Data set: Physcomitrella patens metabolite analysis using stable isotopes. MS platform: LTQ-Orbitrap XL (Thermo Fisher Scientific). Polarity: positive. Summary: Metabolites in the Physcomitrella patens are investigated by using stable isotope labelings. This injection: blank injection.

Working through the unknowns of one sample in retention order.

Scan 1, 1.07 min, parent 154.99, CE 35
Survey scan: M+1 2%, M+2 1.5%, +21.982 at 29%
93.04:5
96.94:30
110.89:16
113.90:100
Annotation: Likely inorganic or metal-containing ion.

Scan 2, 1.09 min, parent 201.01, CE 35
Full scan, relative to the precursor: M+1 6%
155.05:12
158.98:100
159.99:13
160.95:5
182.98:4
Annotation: Likely inorganic or metal-containing ion. A better scan would help confirm this.

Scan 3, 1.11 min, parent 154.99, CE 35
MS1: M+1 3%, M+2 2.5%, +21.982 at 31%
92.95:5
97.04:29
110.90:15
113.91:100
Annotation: Likely inorganic or metal-containing ion. A better scan would help confirm this.

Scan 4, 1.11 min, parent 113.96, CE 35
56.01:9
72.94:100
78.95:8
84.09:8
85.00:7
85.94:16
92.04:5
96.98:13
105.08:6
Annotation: Likely inorganic or metal-containing ion.

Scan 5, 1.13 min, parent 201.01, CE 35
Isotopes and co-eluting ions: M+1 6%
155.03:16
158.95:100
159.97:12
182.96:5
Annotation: Likely inorganic or metal-containing ion.

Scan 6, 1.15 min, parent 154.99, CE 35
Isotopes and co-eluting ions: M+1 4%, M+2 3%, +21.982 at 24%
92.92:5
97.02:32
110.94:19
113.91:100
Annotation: Likely inorganic or metal-containing ion.

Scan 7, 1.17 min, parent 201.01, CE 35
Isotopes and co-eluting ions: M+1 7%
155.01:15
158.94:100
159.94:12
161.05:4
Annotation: Likely inorganic or metal-containing ion.

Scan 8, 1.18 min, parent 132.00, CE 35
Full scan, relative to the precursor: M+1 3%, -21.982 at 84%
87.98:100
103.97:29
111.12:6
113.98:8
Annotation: Likely inorganic or metal-containing ion.

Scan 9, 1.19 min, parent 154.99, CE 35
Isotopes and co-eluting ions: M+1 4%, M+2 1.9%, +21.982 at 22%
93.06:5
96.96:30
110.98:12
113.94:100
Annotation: Likely inorganic or metal-containing ion. A better scan would help confirm this.

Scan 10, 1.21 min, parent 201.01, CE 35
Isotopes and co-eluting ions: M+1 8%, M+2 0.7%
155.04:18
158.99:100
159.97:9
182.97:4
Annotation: Likely inorganic or metal-containing ion. A better scan would help confirm this.

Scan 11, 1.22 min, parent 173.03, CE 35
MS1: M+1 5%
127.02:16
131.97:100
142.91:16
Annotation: Likely inorganic or metal-containing ion.

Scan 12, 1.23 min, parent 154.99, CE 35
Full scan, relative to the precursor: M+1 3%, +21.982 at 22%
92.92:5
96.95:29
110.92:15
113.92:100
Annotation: Likely inorganic or metal-containing ion.

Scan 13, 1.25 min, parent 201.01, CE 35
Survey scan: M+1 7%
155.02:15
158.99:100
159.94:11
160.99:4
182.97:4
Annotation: Likely inorganic or metal-containing ion. A better scan would help confirm this.

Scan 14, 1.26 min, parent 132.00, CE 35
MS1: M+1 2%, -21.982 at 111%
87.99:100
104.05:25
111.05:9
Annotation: Likely inorganic or metal-containing ion.

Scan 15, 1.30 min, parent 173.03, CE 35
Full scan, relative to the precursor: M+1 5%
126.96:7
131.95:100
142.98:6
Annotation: Likely inorganic or metal-containing ion.

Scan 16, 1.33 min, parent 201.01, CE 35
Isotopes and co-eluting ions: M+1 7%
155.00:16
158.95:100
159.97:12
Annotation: Likely inorganic or metal-containing ion.

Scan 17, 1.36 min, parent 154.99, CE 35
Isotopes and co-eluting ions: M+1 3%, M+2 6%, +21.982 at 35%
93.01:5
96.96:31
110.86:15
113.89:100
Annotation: Likely inorganic or metal-containing ion.

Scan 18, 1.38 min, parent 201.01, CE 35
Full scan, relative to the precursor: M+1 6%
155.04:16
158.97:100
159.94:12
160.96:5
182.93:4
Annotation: Likely inorganic or metal-containing ion.

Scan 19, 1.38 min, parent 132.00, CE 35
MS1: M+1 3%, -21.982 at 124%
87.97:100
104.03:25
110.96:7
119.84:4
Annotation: Likely inorganic or metal-containing ion.

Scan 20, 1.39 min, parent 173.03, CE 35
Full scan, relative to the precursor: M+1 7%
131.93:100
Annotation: Likely inorganic or metal-containing ion.

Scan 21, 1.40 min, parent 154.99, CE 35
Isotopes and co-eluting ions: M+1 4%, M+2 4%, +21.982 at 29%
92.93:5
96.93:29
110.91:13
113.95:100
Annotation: Likely inorganic or metal-containing ion.

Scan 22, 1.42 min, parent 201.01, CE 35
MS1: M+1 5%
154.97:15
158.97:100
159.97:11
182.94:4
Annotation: Likely inorganic or metal-containing ion.
